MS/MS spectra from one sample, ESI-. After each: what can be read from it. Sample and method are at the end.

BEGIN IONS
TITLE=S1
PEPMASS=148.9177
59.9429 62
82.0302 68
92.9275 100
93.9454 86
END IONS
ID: Reads as inorganic or metal-containing ion. Estimated probability 0.65. Eluted at 421 s. Collision energy 21.5.

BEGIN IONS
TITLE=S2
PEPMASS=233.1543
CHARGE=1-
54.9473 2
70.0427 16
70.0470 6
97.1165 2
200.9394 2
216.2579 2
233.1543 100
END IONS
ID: Ion formula probably C15H21O2-. Estimated probability 0.71. Eluted at 421 s. Collision energy 21.5.

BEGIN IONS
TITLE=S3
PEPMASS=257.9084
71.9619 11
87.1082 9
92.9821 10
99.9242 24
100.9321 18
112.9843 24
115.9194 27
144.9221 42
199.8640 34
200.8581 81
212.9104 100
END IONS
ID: Reads as inorganic or metal-containing ion. Estimated probability 0.80. Eluted at 421 s. Collision energy 21.5.

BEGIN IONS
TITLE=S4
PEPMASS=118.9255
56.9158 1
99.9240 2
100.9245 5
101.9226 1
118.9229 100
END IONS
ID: Reads as inorganic or metal-containing ion. Estimated probability 0.80. Eluted at 421 s. Collision energy 21.5.

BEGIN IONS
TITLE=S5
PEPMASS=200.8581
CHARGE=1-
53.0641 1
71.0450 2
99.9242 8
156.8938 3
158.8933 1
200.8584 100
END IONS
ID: Reads as inorganic or metal-containing ion. Estimated probability 0.80. Eluted at 422 s. Collision energy 21.5.

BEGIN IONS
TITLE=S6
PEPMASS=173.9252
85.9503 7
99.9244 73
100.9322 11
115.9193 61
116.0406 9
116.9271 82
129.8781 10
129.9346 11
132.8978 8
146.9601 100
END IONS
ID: Reads as inorganic or metal-containing ion. Estimated probability 0.80. Eluted at 422 s. Collision energy 21.5.

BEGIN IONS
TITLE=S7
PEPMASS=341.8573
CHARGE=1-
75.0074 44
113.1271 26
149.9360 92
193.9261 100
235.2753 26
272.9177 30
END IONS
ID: Reads as inorganic or metal-containing ion. Estimated probability 0.80. Eluted at 422 s. Collision energy 21.5.

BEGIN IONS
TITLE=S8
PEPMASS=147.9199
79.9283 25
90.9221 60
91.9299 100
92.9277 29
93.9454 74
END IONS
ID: Reads as inorganic or metal-containing ion. Estimated probability 0.80. Eluted at 423 s. Collision energy 21.5.

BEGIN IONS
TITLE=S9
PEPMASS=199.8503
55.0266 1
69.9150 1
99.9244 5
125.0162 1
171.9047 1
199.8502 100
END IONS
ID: Reads as inorganic or metal-containing ion. Estimated probability 0.65. Eluted at 423 s. Collision energy 21.5.

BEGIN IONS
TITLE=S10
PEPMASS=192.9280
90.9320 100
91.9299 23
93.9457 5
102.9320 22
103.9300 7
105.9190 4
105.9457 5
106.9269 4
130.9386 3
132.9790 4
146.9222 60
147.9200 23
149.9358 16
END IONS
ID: Reads as inorganic or metal-containing ion. Estimated probability 0.80. Eluted at 425 s. Collision energy 21.5.

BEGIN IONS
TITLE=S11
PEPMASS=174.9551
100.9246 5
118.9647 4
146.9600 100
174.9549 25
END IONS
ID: Reads as inorganic or metal-containing ion. A better scan would help confirm this. Estimated probability 0.78. Eluted at 426 s. Collision energy 21.5.

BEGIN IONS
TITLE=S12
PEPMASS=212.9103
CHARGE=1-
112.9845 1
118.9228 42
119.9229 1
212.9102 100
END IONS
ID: Reads as inorganic or metal-containing ion. Estimated probability 0.80. Eluted at 426 s. Collision energy 21.5.

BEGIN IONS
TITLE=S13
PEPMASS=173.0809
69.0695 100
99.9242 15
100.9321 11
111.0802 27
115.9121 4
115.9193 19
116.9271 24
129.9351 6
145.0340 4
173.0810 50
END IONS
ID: Reads as inorganic or metal-containing ion. A better scan would help confirm this. Estimated probability 0.78. Eluted at 428 s. Collision energy 21.5.

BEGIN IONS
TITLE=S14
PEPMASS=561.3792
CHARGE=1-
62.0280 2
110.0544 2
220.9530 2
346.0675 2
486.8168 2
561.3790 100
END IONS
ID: Ion formula probably C33H53O7-. A better scan would help confirm this. Eluted at 428 s. Collision energy 21.5.

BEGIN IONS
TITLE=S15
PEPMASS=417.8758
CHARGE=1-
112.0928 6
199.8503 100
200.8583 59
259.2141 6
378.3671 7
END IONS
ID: Reads as inorganic or metal-containing ion. Estimated probability 0.65. Eluted at 429 s. Collision energy 21.5.

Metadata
Source: Solanum lycopersicum
MS platform: Thermo Q Exactive Plus Orbitrap
Run details: method: C30 reversed phase, negative mode; material: roots; strain: Moneymaker; treatment: control (no waterlogging); extract: isopropanol/chloroform/methanol lipid extraction
Dataset: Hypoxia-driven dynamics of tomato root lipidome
